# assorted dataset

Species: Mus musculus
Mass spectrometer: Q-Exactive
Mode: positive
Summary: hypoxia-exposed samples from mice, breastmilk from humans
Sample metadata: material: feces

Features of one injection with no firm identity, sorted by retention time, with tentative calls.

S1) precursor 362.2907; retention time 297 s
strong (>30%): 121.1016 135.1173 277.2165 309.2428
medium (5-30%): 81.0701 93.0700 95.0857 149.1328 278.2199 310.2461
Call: Tentatively the lipid FA 18:1;O3 methyl ester (C19H36O5, [M+NH4]+).
Fragment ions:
m/z 309.2428 C19H33O3+ (loss of 2 H2O + NH3)
m/z 277.2165 C18H29O2+ (loss of CH11NO3)
m/z 149.1328 C11H17+
m/z 135.1173 C10H15+
m/z 121.1016 C9H13+
m/z 95.0857 C7H11+
m/z 93.0700 C7H9+
m/z 81.0701 C6H9+

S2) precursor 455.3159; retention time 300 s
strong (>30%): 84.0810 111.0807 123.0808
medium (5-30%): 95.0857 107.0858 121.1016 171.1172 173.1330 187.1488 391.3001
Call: Precursor loses CH2O2 + H2O to 391.3001. Fragments with one fitting formula: 173.1330 C13H17+, 171.1172 C13H15+, 123.0808 C8H11O+, 121.1016 C9H13+, 111.0807 C7H11O+, 107.0858 C8H11+, 95.0857 C7H11+, 84.0810 C5H10N+. No formula scored well. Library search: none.

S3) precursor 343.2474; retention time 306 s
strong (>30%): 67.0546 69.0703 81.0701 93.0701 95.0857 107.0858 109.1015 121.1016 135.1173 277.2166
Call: Ion C19H35O5+, likely [M+H]+ of C19H34O5; structure open.
Fragment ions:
m/z 277.2166 C18H29O2+ (loss of CH6O3)
m/z 135.1173 C10H15+
m/z 121.1016 C9H13+
m/z 109.1015 C8H13+
m/z 107.0858 C8H11+
m/z 95.0857 C7H11+
m/z 93.0701 C7H9+
m/z 81.0701 C6H9+
m/z 69.0703 C5H9+
m/z 67.0546 C5H7+

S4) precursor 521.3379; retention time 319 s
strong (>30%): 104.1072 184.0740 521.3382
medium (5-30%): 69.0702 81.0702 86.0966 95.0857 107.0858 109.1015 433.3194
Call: Tentative composition C25H50N2O7P+. This ion alone may not settle the call.
Fragment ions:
m/z 521.3382 precursor
m/z 433.3194 C22H46N2O4P+ (loss of C3H4O3)
m/z 184.0740 C5H15NO4P+
m/z 109.1015 C8H13+
m/z 107.0858 C8H11+
m/z 104.1072 C5H14NO+
m/z 95.0857 C7H11+
m/z 86.0966 C5H12N+
m/z 81.0702 C6H9+
m/z 69.0702 C5H9+

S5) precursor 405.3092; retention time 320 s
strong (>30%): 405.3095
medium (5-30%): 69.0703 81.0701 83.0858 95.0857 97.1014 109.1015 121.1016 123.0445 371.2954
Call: Fragments with one fitting formula: 123.0445 C7H7O2+, 121.1016 C9H13+, 109.1015 C8H13+, 97.1014 C7H13+, 95.0857 C7H11+, 83.0858 C6H11+, 81.0701 C6H9+, 69.0703 C5H9+. No formula scored well. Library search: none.

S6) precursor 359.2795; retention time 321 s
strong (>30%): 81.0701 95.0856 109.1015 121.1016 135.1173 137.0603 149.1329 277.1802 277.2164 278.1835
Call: Ion C20H39O5+, likely [M+H]+ of C20H38O5; structure open.
Fragment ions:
m/z 277.2164 C18H29O2+ (loss of C2H10O3)
m/z 149.1329 C11H17+
m/z 137.0603 C8H9O2+
m/z 135.1173 C10H15+
m/z 121.1016 C9H13+
m/z 109.1015 C8H13+
m/z 95.0856 C7H11+
m/z 81.0701 C6H9+

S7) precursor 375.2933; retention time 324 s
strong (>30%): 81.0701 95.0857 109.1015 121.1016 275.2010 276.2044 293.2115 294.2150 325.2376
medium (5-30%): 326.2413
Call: Fragments with one fitting formula: 121.1016 C9H13+, 109.1015 C8H13+, 95.0857 C7H11+, 81.0701 C6H9+. No formula scored well. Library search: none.

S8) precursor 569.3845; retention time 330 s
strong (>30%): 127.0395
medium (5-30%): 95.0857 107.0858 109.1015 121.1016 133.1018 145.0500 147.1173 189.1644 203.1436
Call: Tentative composition C35H53O6+.
Fragment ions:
m/z 203.1436 C14H19O+
m/z 189.1644 C14H21+
m/z 147.1173 C11H15+
m/z 145.0500 C6H9O4+
m/z 133.1018 C10H13+
m/z 127.0395 C6H7O3+
m/z 121.1016 C9H13+
m/z 109.1015 C8H13+
m/z 107.0858 C8H11+
m/z 95.0857 C7H11+

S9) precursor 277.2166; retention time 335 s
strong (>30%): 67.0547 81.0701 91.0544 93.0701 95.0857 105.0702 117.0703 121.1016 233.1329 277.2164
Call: Fragments with one fitting formula: 121.1016 C9H13+, 117.0703 C9H9+, 105.0702 C8H9+, 95.0857 C7H11+, 93.0701 C7H9+, 91.0544 C7H7+, 81.0701 C6H9+, 67.0547 C5H7+. No formula scored well. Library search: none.

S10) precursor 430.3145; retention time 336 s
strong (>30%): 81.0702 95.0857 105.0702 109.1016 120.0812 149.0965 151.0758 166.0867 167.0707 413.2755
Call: Tentative composition C23H44NO6+.
Fragment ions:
m/z 167.0707 C9H11O3+
m/z 166.0867 C9H12NO2+
m/z 151.0758 C9H11O2+
m/z 149.0965 C10H13O+
m/z 109.1016 C8H13+
m/z 105.0702 C8H9+
m/z 95.0857 C7H11+
m/z 81.0702 C6H9+

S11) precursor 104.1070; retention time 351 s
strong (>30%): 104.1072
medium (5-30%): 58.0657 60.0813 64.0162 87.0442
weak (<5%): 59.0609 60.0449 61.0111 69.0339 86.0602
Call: Tentatively Choline, C[N+](C)(C)CCO (C5H14NO, [M]+). Class: Organonitrogen compounds.
Structure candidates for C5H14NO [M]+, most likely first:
Choline, C[N+](C)(C)CCO (0.61)
other (0.39)
Fragment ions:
m/z 104.1072 precursor
m/z 60.0813 C3H10N+ (loss of C2H4O)
m/z 60.0449 C2H6NO+ (loss of C3H8)
m/z 58.0657 C3H8N+ (loss of C2H6O)

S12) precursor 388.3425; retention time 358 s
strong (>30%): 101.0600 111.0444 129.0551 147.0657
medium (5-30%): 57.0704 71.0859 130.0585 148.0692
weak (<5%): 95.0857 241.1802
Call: [M+NH4]+ of C22H42O4; probably Di(2-ethylhexyl) adipate, CCCCC(CC)COC(=O)CCCCC(=O)OCC(CC)CCCC or a near isomer. Class: Fatty Acyls.
Structure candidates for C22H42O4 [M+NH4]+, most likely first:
Di(2-ethylhexyl) adipate, CCCCC(CC)COC(=O)CCCCC(=O)OCC(CC)CCCC (0.49)
Dioctyl adipate, CCCCCCCCOC(=O)CCCCC(=O)OCCCCCCCC (0.08)
other (0.43)
Fragment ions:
m/z 147.0657 C6H11O4+
m/z 129.0551 C6H9O3+
m/z 111.0444 C6H7O2+
m/z 101.0600 C5H9O2+
m/z 95.0857 C7H11+
m/z 71.0859 C5H11+
m/z 57.0704 C4H9+

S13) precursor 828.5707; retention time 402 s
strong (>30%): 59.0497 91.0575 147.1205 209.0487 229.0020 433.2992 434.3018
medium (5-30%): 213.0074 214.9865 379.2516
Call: Fragments with one fitting formula: 59.0497 C3H7O+. No formula scored well. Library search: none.

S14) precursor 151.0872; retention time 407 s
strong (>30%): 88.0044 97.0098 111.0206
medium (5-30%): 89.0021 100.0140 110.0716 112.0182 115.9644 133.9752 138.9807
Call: Tentative composition C8H11N2O+. This spectrum alone may not be enough to confirm it. Some main peaks are unassigned, so the spectrum may be mixed.

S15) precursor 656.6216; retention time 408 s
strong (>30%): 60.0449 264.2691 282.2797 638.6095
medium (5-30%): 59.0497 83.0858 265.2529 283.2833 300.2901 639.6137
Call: Tentatively the lipid Cer 40:0;O4 (C40H81NO5, [M+H]+).
Fragment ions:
m/z 638.6095 C40H80NO4+ (loss of H2O)
m/z 300.2901 C18H38NO2+
m/z 282.2797 C18H36NO+
m/z 265.2529 C18H33O+
m/z 264.2691 C18H34N+
m/z 83.0858 C6H11+
m/z 60.0449 C2H6NO+
m/z 59.0497 C3H7O+

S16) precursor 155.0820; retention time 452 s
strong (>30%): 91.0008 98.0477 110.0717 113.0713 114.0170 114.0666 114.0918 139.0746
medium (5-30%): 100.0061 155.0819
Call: Ion C7H11N2O2+, likely [M+H]+ of C7H10N2O2; structure open.

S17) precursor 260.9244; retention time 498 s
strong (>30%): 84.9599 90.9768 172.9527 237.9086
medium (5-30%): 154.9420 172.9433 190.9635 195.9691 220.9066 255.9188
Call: Reads as inorganic or metal-containing ion.
